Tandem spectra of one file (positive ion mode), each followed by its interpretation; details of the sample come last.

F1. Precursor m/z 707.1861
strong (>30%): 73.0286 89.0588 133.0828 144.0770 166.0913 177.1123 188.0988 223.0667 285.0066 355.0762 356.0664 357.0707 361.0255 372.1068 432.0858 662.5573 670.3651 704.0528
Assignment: Ion formula probably C30H36NaO18+. This ion alone may not settle the call. Confidence 0.76. Elutes at 569 s.
Assigned peaks: 73.0286 C3H5O2+; 89.0588 C4H9O2+; 177.1123 C8H17O4+

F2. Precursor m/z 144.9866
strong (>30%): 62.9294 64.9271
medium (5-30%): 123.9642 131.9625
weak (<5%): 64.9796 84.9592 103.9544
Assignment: Likely inorganic or metal-containing ion. Confidence 0.80. Elutes at 573 s.

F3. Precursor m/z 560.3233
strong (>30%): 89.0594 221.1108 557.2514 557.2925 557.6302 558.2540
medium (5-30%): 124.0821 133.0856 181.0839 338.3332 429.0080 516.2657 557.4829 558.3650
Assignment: Ion formula probably C32H42N5O4+. Elutes at 656 s.

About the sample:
Sample origin: Homo sapiens
Acquired on: maXis
Run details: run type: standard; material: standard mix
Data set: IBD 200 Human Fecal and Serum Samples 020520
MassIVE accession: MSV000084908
